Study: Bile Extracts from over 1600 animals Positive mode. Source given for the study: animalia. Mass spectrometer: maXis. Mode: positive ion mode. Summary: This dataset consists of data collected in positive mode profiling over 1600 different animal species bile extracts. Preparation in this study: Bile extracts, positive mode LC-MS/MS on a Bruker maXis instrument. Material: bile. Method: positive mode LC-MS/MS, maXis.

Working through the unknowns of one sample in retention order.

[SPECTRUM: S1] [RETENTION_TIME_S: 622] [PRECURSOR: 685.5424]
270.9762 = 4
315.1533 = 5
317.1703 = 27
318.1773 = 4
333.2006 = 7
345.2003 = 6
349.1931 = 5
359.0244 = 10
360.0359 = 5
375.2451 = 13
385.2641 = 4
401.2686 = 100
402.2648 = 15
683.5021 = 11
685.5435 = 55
Tentative composition C41H74NaO6+. Another ion of the same compound would help confirm this. Confidence 0.65.

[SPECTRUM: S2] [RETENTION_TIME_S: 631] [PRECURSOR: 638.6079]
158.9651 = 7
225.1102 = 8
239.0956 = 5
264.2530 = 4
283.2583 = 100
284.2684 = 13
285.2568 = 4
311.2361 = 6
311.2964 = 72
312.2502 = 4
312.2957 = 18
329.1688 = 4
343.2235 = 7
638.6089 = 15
Tentative composition C40H80NO4+. Much of the strong signal is not assigned to this ion.

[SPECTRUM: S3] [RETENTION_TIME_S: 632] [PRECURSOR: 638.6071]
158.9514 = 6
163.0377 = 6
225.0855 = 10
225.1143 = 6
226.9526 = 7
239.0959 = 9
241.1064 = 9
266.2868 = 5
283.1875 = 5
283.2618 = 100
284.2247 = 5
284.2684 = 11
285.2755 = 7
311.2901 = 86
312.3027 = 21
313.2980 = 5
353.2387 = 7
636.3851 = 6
Main product ions: 285.2755 C18H37O2+, 283.2618 C18H35O2+, 283.1875 C16H27O4+. Tentative composition C40H80NO4+. Confidence 0.85.

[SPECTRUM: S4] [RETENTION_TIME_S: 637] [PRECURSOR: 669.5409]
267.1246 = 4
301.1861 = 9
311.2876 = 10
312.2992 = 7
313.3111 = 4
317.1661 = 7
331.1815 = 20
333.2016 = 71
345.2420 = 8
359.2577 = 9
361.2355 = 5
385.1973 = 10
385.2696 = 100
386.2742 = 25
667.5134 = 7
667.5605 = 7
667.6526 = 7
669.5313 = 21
Candidate ion formulas, none certain: C38H73N2O7+ (73% of fragment height). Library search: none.

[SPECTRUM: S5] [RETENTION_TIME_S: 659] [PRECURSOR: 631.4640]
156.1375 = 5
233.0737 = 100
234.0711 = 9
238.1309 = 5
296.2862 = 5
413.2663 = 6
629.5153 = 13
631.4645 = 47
Tentative composition C40H64NaO4+. This scan alone may not settle the call. Much of the strong signal is not assigned to this ion.

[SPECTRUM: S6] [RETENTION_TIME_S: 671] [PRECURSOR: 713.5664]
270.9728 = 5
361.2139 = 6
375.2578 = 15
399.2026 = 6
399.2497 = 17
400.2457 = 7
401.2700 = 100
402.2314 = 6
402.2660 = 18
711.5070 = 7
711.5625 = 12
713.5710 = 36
Fragments: 401.2700 C25H37O4+, 399.2497 C25H35O4+, 361.2139 C25H29O2+. Tentative composition C45H77O6+.

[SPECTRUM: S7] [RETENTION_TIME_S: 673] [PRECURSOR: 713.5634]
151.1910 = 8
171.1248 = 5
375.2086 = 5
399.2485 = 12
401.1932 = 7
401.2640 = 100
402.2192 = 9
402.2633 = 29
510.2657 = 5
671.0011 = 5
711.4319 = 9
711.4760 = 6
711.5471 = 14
Tentative composition C45H77O6+. This scan alone may not settle the call. Much of the strong signal is not assigned to this ion.

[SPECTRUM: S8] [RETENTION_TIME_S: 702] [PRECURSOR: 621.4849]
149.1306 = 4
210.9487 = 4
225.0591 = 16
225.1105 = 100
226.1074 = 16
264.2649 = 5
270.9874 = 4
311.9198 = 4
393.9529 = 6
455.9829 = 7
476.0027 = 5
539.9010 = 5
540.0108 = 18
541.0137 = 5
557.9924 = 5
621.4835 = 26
C39H66NaO4+; most likely C39H66O4 as [M+Na]+. No structure assigned. Likely class: Steroids and steroid derivatives. This scan alone may not settle the call. Confidence 0.74.
Possible structures for C39H66O4 [M+Na]+ (probability): 23% CC(C)CCCC(C)C1CCC2C3CC=C4CC(OC(=O)CCCCCCCCCCC(=O)O)CCC4(C)C3CCC12C; 13% CCOC(=O)CCCCCCCCC(=O)OC1CCC2(C)C(=CCC3C2CCC2(C)C(C(C)CCCC(C)C)CCC32)C1; 5% CCC1CC(C)OC(CCCCC(=O)OC2CCC3(C)C(=CCC4C3CCC3(C)C(C(C)CCCC(C)C)CCC43)C2)O1; 59% none of these

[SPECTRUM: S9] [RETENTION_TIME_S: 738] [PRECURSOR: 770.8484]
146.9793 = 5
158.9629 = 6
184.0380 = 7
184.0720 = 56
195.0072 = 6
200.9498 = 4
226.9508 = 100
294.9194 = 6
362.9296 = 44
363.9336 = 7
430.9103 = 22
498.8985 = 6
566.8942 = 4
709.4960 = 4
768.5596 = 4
Probably not a sample metabolite as such: salt cluster ion, C11H7O18F6Na10+. This scan alone may not settle the call. Confidence 0.88.

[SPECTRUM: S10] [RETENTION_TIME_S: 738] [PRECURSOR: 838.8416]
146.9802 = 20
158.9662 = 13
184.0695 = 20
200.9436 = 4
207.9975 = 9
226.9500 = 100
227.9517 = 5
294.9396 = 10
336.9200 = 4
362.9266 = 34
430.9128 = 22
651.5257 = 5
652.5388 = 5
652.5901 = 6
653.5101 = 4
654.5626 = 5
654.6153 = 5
Probably not a sample metabolite as such: salt cluster ion, C12H8O20F6Na11+. Confidence 0.89.
